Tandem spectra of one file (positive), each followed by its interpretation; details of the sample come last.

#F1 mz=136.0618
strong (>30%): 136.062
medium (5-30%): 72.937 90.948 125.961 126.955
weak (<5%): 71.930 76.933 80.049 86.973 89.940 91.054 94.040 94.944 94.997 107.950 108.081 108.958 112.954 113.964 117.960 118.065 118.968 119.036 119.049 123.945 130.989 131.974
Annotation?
Best ion formula, uncertain: C5H6N5+. Retention time: 16.1 min.

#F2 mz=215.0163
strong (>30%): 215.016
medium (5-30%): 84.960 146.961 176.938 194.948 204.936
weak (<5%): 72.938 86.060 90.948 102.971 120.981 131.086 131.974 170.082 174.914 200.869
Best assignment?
Likely inorganic or metal-containing ion. (p = 0.80). Retention time: 16.4 min.

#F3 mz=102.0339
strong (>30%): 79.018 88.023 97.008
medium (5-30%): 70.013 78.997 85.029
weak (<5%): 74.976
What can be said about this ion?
No annotation. Retention time: 15.9 min.

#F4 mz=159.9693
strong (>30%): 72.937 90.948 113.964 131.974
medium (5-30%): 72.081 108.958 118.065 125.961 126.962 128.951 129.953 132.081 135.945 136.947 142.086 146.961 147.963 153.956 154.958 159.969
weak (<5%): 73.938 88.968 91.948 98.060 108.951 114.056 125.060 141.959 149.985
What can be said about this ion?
Likely inorganic or metal-containing ion. (p = 0.80). Retention time: 16.4 min.

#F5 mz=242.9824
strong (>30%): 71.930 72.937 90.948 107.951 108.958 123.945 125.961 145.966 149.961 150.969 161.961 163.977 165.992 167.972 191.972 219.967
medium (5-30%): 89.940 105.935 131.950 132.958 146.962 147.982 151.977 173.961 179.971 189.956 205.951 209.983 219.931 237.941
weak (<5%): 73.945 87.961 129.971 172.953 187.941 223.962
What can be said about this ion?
Likely inorganic or metal-containing ion. (p = 0.80). Retention time: 16.2 min.

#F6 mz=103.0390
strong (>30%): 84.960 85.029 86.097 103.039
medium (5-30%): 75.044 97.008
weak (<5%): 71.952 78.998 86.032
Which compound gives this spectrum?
Neutral losses: H2O to 85.029. Fragments with one fitting formula: 85.029 C4H5O2+, 75.044 C3H7O2+. Retention time: 16.3 min.

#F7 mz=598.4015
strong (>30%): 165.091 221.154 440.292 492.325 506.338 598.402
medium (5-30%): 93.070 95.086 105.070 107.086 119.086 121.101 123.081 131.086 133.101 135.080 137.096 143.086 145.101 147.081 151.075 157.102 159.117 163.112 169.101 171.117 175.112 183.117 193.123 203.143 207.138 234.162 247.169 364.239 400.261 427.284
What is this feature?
Ranked ion formulas (unconfirmed): C36H57NO4P+ (100% of fragment height). Fragments with one fitting formula: 171.117 C13H15+, 169.101 C13H13+, 163.112 C11H15O+, 159.117 C12H15+, 157.102 C12H13+, 145.101 C11H13+, 143.086 C11H11+, 137.096 C9H13O+, 133.101 C10H13+, 131.086 C10H11+, 123.081 C8H11O+, 121.101 C9H13+, 119.086 C9H11+, 107.086 C8H11+, 105.070 C8H9+, 95.086 C7H11+, 93.070 C7H9+. Retention time: 14.8 min.

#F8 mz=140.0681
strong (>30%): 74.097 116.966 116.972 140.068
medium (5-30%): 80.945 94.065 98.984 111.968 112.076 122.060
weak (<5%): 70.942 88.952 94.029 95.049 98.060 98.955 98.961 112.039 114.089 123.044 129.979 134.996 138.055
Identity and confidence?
Likely inorganic or metal-containing ion. This scan alone may not settle the call. (p = 0.78). Retention time: 16.1 min.

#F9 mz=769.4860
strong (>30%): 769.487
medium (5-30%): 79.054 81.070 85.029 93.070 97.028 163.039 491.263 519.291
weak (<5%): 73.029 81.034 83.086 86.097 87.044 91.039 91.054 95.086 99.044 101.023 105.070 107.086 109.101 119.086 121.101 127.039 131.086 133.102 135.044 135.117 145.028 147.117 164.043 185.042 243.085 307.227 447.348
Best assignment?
Fragments with one fitting formula: 147.117 C11H15+, 135.117 C10H15+, 131.086 C10H11+, 127.039 C6H7O3+, 121.101 C9H13+, 119.086 C9H11+, 109.101 C8H13+, 107.086 C8H11+, 105.070 C8H9+, 101.023 C4H5O3+, 99.044 C5H7O2+, 97.028 C5H5O2+, 95.086 C7H11+, 93.070 C7H9+, 91.054 C7H7+, 91.039 C3H7O3+, 87.044 C4H7O2+, 86.097 C5H12N+, 85.029 C4H5O2+, 83.086 C6H11+, 81.070 C6H9+, 81.034 C5H5O+, 79.054 C6H7+, 73.029 C3H5O2+. Retention time: 15.5 min.

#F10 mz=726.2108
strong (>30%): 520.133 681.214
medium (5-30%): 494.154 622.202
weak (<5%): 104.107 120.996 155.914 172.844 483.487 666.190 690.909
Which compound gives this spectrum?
Ranked ion formulas (unconfirmed): C25H44NO21S+ (80% of fragment height). Top candidate: [M+H]+ of C25H43NO21S. If C25H44NO21S+: main product ions: 666.190 C23H40NO19S+, 622.202 C22H40NO17S+, 520.133 C17H30NO15S+, 494.154 C16H32NO14S+. Retention time: 15.5 min.

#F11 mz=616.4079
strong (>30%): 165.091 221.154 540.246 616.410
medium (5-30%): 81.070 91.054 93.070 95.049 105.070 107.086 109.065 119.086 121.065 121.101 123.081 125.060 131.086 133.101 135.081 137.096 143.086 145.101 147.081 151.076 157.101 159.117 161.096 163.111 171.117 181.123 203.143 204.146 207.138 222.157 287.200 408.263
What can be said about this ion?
Fragments with one fitting formula: 171.117 C13H15+, 159.117 C12H15+, 157.101 C12H13+, 151.076 C9H11O2+, 145.101 C11H13+, 143.086 C11H11+, 135.081 C9H11O+, 133.101 C10H13+, 131.086 C10H11+, 125.060 C7H9O2+, 123.081 C8H11O+, 121.101 C9H13+, 121.065 C8H9O+, 119.086 C9H11+, 109.065 C7H9O+, 107.086 C8H11+, 105.070 C8H9+, 95.049 C6H7O+, 93.070 C7H9+, 91.054 C7H7+, 81.070 C6H9+. Retention time: 14.7 min.

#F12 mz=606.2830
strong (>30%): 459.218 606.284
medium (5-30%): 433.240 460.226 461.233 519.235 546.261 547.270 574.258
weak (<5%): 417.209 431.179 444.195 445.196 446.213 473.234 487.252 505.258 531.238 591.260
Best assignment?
Neutral losses: CH4O to 574.258, C2H4O2 to 546.261, C6H10O4 to 460.226. Retention time: 14.9 min.

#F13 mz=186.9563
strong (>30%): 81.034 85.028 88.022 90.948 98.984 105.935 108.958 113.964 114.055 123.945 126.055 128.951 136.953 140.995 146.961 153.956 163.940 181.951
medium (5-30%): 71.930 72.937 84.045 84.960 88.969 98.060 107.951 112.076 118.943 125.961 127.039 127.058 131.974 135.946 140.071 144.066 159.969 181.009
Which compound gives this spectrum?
Likely inorganic or metal-containing ion. (p = 0.80). Retention time: 16.2 min.

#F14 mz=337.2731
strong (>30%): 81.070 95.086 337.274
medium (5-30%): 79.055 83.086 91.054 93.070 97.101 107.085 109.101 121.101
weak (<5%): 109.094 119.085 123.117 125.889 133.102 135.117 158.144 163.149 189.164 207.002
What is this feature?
Ion C21H37O3+, likely [M+H-H2O]+ of C21H38O4; structure open. (p = 0.85). Retention time: 14.8 min.
Peak assignments: 337.274: precursor; 189.164: C14H21+ (loss of C7H16O3); 163.149: C12H19+ (loss of C9H18O3); 135.117: C10H15+; 133.102: C10H13+; 123.117: C9H15+; 121.101: C9H13+; 119.085: C9H11+; 109.101: C8H13+; 107.085: C8H11+; 97.101: C7H13+; 95.086: C7H11+; 93.070: C7H9+; 91.054: C7H7+; 83.086: C6H11+; 81.070: C6H9+; 79.055: C6H7+

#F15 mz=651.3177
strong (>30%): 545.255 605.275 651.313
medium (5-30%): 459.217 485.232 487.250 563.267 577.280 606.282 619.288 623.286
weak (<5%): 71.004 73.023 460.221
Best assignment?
Ranked ion formulas (unconfirmed): C37H47O10+ (89% of fragment height). Neutral losses: C2H6O to 605.275. Retention time: 14.9 min.

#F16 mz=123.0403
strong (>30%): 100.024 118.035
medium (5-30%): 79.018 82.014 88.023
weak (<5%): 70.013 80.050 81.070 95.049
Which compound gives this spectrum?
Probably not a sample metabolite as such: magnesium adduct ion, MgC4H7N2O+. (p = 0.92). Retention time: 15.9 min.

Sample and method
Organism or sample type: Solanum lycopersicum
Mass spectrometer: Q Exactive
Preparation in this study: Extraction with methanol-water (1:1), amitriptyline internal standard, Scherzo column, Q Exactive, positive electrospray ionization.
Material: Leaves
Extract: methanol-water (1:1)
Method: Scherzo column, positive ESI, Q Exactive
Project: Tomato Endophyte Positive Mode
